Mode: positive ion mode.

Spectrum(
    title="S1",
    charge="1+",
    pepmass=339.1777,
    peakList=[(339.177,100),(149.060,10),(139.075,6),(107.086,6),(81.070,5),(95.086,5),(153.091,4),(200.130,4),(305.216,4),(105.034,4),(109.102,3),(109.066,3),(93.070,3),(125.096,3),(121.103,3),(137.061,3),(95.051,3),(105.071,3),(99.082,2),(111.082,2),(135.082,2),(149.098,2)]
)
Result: Low-mass fragments fit 109.102 C8H13+, 107.086 C8H11+, 95.086 C7H11+, 93.070 C7H9+, 81.070 C6H9+. Formula candidates: C16H26F3O4+ 0.18. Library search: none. Retention 4.3 min.

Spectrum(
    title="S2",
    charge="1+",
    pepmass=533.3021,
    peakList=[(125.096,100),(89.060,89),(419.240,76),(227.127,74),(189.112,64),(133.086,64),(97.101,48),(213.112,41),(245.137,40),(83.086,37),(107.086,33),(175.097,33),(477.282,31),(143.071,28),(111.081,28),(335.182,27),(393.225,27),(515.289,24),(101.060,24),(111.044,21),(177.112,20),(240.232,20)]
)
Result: Low-mass fragments fit 143.071 C7H11O3+, 125.096 C8H13O+, 111.081 C7H11O+, 111.044 C6H7O2+, 107.086 C8H11+, 101.060 C5H9O2+, 97.101 C7H13+, 89.060 C4H9O2+, 83.086 C6H11+. No confident formula. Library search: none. Retention 4.3 min.

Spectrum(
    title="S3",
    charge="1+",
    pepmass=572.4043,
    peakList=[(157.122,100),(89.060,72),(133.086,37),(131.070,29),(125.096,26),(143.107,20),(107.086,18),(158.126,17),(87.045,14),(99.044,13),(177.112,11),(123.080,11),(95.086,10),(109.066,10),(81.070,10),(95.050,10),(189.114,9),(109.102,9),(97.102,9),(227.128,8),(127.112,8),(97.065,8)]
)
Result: Low-mass fragments fit 127.112 C8H15O+, 125.096 C8H13O+, 109.102 C8H13+, 107.086 C8H11+, 99.044 C5H7O2+, 97.102 C7H13+, 97.065 C6H9O+, 95.086 C7H11+, 95.050 C6H7O+, 89.060 C4H9O2+, 87.045 C4H7O2+, 81.070 C6H9+. No confident formula. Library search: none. Retention 4.3 min.

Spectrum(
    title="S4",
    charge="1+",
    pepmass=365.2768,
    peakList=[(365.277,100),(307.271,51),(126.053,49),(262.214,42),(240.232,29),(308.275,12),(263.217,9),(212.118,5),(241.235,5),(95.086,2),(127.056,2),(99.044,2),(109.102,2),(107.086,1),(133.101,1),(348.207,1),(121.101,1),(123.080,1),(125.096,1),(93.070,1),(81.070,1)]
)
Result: Likely Lauramidopropyl betaine, CCCCCCCCCCCC(=O)NCCC[N+](C)(C)CC(=O)[O-] or a close isomer (C19H38N2O3, [M+Na]+). Estimated probability 0.84. Retention 4.3 min.
Assigned peaks: 95.086 C7H11+ | 126.053 C4H9NNaO2+ | 240.232 C15H30NO+ (loss of C4H8NNaO2) | 262.214 C15H29NNaO+ (loss of C4H9NO2) | 307.271 C17H36N2NaO+ (loss of C2H2O2) | 365.277 precursor
Possible structures for C19H38N2O3 [M+Na]+ (probability): 0.84 Lauramidopropyl betaine, CCCCCCCCCCCC(=O)NCCC[N+](C)(C)CC(=O)[O-] | 0.16 other

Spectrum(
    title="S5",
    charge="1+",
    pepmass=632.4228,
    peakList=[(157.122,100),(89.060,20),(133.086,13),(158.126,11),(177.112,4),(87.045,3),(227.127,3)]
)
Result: Likely CCCCCCC(=O)OCCOCCOCCOCCOCCOCCOCCOCCOCCOCCOCCO (C29H58O13, [M+NH4]+). Class: Fatty Acyls. Estimated probability 0.76. Retention 4.3 min.
Assigned peaks: 89.060 C4H9O2+ | 157.122 C9H17O2+
Possible structures for C29H58O13 [M+NH4]+ (probability): 0.76 CCCCCCC(=O)OCCOCCOCCOCCOCCOCCOCCOCCOCCOCCOCCO | 0.24 other

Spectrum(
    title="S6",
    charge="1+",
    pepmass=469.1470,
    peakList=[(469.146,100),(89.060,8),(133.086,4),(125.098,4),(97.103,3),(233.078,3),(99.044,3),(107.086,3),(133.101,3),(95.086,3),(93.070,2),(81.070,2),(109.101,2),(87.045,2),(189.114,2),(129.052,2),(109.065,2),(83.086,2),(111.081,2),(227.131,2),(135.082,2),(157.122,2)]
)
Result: Tentative composition C23H26NaO9+. Retention 4.3 min.

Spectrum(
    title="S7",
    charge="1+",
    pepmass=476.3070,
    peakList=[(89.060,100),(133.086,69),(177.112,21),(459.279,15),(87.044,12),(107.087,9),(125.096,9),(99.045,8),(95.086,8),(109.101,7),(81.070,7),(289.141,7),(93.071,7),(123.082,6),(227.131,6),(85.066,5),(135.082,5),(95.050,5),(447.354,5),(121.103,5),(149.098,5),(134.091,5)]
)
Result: Likely decaethylene glycol, OCCOCCOCCOCCOCCOCCOCCOCCOCCOCCO (C20H42O11, [M+NH4]+). Class: Organooxygen compounds. Estimated probability 0.83. Retention 4.3 min.
Assigned peaks: 81.070 C6H9+ | 87.044 C4H7O2+ | 89.060 C4H9O2+ | 95.086 C7H11+ | 99.045 C5H7O2+ | 109.101 C8H13+ | 125.096 C8H13O+ | 459.279 C20H43O11+ (loss of NH3)
Possible structures for C20H42O11 [M+NH4]+ (probability): 0.83 decaethylene glycol, OCCOCCOCCOCCOCCOCCOCCOCCOCCOCCO | 0.05 COC(COCCOCCOCCOCCOCCOCCOCCOCCO)OC | 0.12 other

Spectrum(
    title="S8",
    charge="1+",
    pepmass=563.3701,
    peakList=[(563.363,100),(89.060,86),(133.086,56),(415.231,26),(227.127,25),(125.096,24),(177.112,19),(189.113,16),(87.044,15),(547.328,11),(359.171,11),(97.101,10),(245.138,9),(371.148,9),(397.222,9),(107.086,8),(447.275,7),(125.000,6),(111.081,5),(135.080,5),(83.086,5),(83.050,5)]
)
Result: Low-mass fragments fit 111.081 C7H11O+, 107.086 C8H11+, 97.101 C7H13+, 89.060 C4H9O2+, 87.044 C4H7O2+, 83.086 C6H11+, 83.050 C5H7O+. No confident formula. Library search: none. Retention 4.3 min.

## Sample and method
Listed for the study as a whole: Homo sapiens, environmental samples
Mass spectrometer: Orbitrap (Q-Exactive)
Study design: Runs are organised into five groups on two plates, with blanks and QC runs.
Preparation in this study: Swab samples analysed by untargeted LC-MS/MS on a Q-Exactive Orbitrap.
Sample metadata: material: swab
